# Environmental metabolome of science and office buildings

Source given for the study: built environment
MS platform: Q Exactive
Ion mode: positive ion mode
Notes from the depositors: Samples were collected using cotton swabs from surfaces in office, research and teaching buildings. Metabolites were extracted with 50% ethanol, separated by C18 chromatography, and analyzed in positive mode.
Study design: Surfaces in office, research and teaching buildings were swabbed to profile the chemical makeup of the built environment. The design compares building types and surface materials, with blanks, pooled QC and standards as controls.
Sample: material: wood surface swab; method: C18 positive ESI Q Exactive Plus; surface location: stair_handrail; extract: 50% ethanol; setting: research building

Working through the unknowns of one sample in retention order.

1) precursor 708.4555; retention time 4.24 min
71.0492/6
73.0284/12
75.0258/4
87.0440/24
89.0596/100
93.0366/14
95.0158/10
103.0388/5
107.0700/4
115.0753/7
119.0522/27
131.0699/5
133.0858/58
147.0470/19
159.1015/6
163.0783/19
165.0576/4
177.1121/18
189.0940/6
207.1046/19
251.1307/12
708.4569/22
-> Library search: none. No confident formula. Low-mass fragments fit 159.1015 C8H15O3+, 133.0858 C6H13O3+, 115.0753 C6H11O2+, 103.0388 C4H7O3+, 89.0596 C4H9O2+, 87.0440 C4H7O2+, 73.0284 C3H5O2+, 71.0492 C4H7O+.

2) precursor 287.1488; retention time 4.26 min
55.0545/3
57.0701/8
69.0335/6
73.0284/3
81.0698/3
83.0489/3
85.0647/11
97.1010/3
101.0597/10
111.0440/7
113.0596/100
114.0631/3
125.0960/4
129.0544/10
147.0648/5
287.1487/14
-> [M+H]+ of C14H22O6; best candidate, uncertain: C=C(C)C(=O)OCCOCCOCCOC(=O)C(=C)C. Estimated probability 0.62.
Structure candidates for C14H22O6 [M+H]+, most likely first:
C=C(C)C(=O)OCCOCCOCCOC(=O)C(=C)C (0.62)
other (0.38)
Peak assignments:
m/z 57.0701 C4H9+
m/z 69.0335 C4H5O+
m/z 85.0647 C5H9O+
m/z 101.0597 C5H9O2+
m/z 111.0440 C6H7O2+
m/z 113.0596 C6H9O2+
m/z 129.0544 C6H9O3+
m/z 147.0648 C6H11O4+
m/z 287.1487 C14H23O6+ precursor

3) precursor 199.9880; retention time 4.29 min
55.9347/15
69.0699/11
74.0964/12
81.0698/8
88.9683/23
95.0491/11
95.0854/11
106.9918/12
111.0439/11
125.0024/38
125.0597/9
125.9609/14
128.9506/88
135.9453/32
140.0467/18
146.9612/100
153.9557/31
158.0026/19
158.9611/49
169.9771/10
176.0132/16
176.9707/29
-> Reads as iron adduct ion (FeC5H8N2O3+). Estimated probability 0.95.

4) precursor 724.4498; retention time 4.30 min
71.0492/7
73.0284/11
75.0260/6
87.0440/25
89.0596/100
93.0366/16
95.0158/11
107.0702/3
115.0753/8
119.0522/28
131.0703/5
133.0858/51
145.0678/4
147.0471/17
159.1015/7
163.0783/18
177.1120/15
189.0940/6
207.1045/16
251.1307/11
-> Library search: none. No confident formula. Low-mass fragments fit 159.1015 C8H15O3+, 133.0858 C6H13O3+, 115.0753 C6H11O2+, 89.0596 C4H9O2+, 87.0440 C4H7O2+, 73.0284 C3H5O2+, 71.0492 C4H7O+.

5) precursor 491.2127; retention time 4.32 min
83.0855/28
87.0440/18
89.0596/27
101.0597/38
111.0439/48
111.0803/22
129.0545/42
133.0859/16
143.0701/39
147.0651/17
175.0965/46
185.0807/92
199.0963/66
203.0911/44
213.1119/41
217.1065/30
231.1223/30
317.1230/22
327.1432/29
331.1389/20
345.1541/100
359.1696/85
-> Reads as magnesium adduct ion (MgC16H39N2O11S+). Estimated probability 0.51.

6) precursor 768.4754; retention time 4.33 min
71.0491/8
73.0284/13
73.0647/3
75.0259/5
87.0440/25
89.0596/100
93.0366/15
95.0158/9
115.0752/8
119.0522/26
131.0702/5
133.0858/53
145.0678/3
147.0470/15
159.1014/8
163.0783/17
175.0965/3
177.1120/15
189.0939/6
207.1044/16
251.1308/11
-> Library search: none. No confident formula. Low-mass fragments fit 159.1014 C8H15O3+, 133.0858 C6H13O3+, 131.0702 C6H11O3+, 115.0752 C6H11O2+, 89.0596 C4H9O2+, 87.0440 C4H7O2+, 73.0284 C3H5O2+, 71.0491 C4H7O+.

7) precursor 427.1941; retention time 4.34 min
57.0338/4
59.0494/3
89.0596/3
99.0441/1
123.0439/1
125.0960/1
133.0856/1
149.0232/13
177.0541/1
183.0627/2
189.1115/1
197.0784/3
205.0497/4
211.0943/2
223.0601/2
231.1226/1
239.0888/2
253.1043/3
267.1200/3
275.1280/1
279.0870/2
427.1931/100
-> Ion formula probably C19H32NaO9+.
Peak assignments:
m/z 57.0338 C3H5O+
m/z 59.0494 C3H7O+
m/z 89.0596 C4H9O2+
m/z 99.0441 C5H7O2+
m/z 123.0439 C7H7O2+
m/z 125.0960 C8H13O+
m/z 133.0856 C6H13O3+
m/z 149.0232 C8H5O3+
m/z 177.0541 C10H9O3+
m/z 183.0627 C7H12NaO4+
m/z 189.1115 C9H17O4+
m/z 197.0784 C8H14NaO4+
m/z 205.0497 C11H9O4+
m/z 211.0943 C9H16NaO4+
m/z 223.0601 C11H11O5+
m/z 231.1226 C11H19O5+
m/z 239.0888 C10H16NaO5+
m/z 253.1043 C11H18NaO5+
m/z 267.1200 C12H20NaO5+
m/z 275.1280 C16H19O4+
m/z 427.1931 C19H32NaO9+ precursor

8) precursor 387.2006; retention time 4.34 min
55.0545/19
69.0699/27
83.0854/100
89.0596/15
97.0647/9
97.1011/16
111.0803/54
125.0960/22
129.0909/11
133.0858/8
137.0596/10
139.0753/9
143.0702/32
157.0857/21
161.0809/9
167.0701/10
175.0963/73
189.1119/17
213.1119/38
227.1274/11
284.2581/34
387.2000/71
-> Ion formula probably C19H31O8+. Estimated probability 0.88.
Peak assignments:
m/z 55.0545 C4H7+
m/z 69.0699 C5H9+
m/z 83.0854 C6H11+
m/z 89.0596 C4H9O2+
m/z 97.0647 C6H9O+
m/z 97.1011 C7H13+
m/z 111.0803 C7H11O+
m/z 125.0960 C8H13O+
m/z 129.0909 C7H13O2+
m/z 133.0858 C6H13O3+
m/z 137.0596 C8H9O2+
m/z 139.0753 C8H11O2+
m/z 143.0702 C7H11O3+
m/z 157.0857 C8H13O3+
m/z 161.0809 C7H13O4+
m/z 167.0701 C9H11O3+
m/z 175.0963 C8H15O4+
m/z 189.1119 C9H17O4+
m/z 213.1119 C11H17O4+
m/z 227.1274 C12H19O4+
m/z 387.2000 C19H31O8+ precursor

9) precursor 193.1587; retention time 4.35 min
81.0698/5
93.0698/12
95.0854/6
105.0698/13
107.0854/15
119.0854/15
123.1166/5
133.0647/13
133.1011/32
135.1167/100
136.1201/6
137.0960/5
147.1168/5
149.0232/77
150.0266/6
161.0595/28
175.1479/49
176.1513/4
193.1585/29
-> Ion C13H21O+, likely [M+H]+ of C13H20O; structure open. Estimated probability 0.76.
Structure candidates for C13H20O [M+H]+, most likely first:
beta-ionone, CC(=O)C=CC1=C(C)CCCC1(C)C (0.43)
other (0.57)
Peak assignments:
m/z 81.0698 C6H9+
m/z 93.0698 C7H9+
m/z 95.0854 C7H11+
m/z 105.0698 C8H9+
m/z 107.0854 C8H11+
m/z 119.0854 C9H11+
m/z 123.1166 C9H15+
m/z 133.1011 C10H13+
m/z 135.1167 C10H15+
m/z 137.0960 C9H13O+
m/z 147.1168 C11H15+
m/z 175.1479 C13H19+
m/z 193.1585 C13H21O+ precursor

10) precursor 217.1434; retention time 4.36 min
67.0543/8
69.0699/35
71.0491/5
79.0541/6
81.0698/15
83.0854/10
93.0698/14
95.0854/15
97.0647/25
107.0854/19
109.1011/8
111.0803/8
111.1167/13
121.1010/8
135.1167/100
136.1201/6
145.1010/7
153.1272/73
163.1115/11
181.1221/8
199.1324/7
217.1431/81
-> Likely Undecanedioic acid, O=C(O)CCCCCCCCCC(=O)O (C11H20O4, [M+H]+). Estimated probability 0.87.
Structure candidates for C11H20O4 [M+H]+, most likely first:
Undecanedioic acid, O=C(O)CCCCCCCCCC(=O)O (0.87)
other (0.13)
Peak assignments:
m/z 67.0543 C5H7+
m/z 69.0699 C5H9+
m/z 71.0491 C4H7O+
m/z 79.0541 C6H7+
m/z 81.0698 C6H9+
m/z 83.0854 C6H11+
m/z 93.0698 C7H9+
m/z 95.0854 C7H11+
m/z 97.0647 C6H9O+
m/z 107.0854 C8H11+
m/z 109.1011 C8H13+
m/z 111.0803 C7H11O+
m/z 111.1167 C8H15+
m/z 121.1010 C9H13+
m/z 135.1167 C10H15+
m/z 145.1010 C11H13+
m/z 153.1272 C10H17O+
m/z 163.1115 C11H15O+
m/z 181.1221 C11H17O2+
m/z 199.1324 C11H19O3+
m/z 217.1431 C11H21O4+ precursor

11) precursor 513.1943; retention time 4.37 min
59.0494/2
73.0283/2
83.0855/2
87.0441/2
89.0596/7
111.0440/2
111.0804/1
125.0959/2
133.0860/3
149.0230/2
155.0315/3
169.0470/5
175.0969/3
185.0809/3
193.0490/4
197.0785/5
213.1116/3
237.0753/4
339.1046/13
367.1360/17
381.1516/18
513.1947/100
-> Ion C22H34NaO12+, likely [M+Na]+ of C22H34O12; structure open. A better scan would help confirm this. Estimated probability 0.78.
Peak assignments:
m/z 59.0494 C3H7O+
m/z 73.0283 C3H5O2+
m/z 83.0855 C6H11+
m/z 87.0441 C4H7O2+
m/z 89.0596 C4H9O2+
m/z 111.0440 C6H7O2+
m/z 111.0804 C7H11O+
m/z 125.0959 C8H13O+
m/z 133.0860 C6H13O3+
m/z 149.0230 C8H5O3+
m/z 155.0315 C5H8NaO4+
m/z 169.0470 C6H10NaO4+
m/z 175.0969 C8H15O4+
m/z 185.0809 C9H13O4+
m/z 193.0490 C10H9O4+
m/z 197.0785 C8H14NaO4+
m/z 213.1116 C11H17O4+
m/z 237.0753 C12H13O5+
m/z 339.1046 C14H20NaO8+
m/z 367.1360 C16H24NaO8+
m/z 381.1516 C17H26NaO8+
m/z 513.1947 C22H34NaO12+ precursor

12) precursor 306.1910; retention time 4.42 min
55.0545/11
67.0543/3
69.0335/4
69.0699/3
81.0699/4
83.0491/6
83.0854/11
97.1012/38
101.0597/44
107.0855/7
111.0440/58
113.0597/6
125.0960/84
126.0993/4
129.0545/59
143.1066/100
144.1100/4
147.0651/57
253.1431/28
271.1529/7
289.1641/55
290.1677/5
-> Tentatively Mono(2-ethyl-5-carboxypentyl) adipate, CCC(CCCC(=O)O)COC(=O)CCCCC(=O)O or a related isomer (C14H24O6, [M+NH4]+). Estimated probability 0.51.
Structure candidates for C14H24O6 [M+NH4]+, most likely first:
Mono(2-ethyl-5-carboxypentyl) adipate, CCC(CCCC(=O)O)COC(=O)CCCCC(=O)O (0.11)
2-hydroxy-2-(4-hydroxyheptyl)-1,3-dioxonane-4,9-dione, CCCC(O)CCCC1(O)OC(=O)CCCCC(=O)O1 (0.04)
other (0.85)
Peak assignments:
m/z 55.0545 C4H7+
m/z 83.0491 C5H7O+
m/z 83.0854 C6H11+
m/z 97.1012 C7H13+
m/z 101.0597 C5H9O2+
m/z 107.0855 C8H11+
m/z 111.0440 C6H7O2+
m/z 113.0597 C6H9O2+
m/z 125.0960 C8H13O+
m/z 129.0545 C6H9O3+
m/z 143.1066 C8H15O2+
m/z 147.0651 C6H11O4+
m/z 253.1431 C14H21O4+
m/z 271.1529 C14H23O5+
m/z 289.1641 C14H25O6+

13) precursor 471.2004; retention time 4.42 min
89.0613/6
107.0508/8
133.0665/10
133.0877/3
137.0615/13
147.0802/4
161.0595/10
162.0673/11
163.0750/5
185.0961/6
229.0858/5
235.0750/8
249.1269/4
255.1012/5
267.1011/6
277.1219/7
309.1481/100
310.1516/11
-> Ion formula probably C26H31O8+. Estimated probability 0.75.
Peak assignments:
m/z 147.0802 C10H11O+
m/z 161.0595 C10H9O2+
m/z 162.0673 C10H10O2+•
m/z 163.0750 C10H11O2+
m/z 185.0961 C13H13O+
m/z 229.0858 C14H13O3+
m/z 235.0750 C16H11O2+
m/z 249.1269 C18H17O+
m/z 255.1012 C16H15O3+
m/z 267.1011 C17H15O3+
m/z 277.1219 C19H17O2+
m/z 309.1481 C20H21O3+

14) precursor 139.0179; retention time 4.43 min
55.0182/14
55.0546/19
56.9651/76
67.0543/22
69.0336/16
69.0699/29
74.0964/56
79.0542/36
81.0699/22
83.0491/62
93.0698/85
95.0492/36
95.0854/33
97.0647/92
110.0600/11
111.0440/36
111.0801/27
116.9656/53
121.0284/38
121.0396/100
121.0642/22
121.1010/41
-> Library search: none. No confident formula. Low-mass fragments fit 55.0546 C4H7+.

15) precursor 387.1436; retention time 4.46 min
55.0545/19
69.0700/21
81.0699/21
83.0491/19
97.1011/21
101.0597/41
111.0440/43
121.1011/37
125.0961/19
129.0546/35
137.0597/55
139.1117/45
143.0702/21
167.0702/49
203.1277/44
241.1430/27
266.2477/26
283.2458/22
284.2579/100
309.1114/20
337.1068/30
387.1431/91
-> Ion C21H23O7+, likely [M+H]+ of C21H22O7; structure open. Estimated probability 0.82.
Peak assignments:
m/z 55.0545 C4H7+
m/z 69.0700 C5H9+
m/z 81.0699 C6H9+
m/z 83.0491 C5H7O+
m/z 97.1011 C7H13+
m/z 101.0597 C5H9O2+
m/z 111.0440 C6H7O2+
m/z 121.1011 C9H13+
m/z 125.0961 C8H13O+
m/z 129.0546 C6H9O3+
m/z 137.0597 C8H9O2+
m/z 139.1117 C9H15O+
m/z 143.0702 C7H11O3+
m/z 167.0702 C9H11O3+
m/z 309.1114 C19H17O4+
m/z 337.1068 C20H17O5+
m/z 387.1431 C21H23O7+ precursor
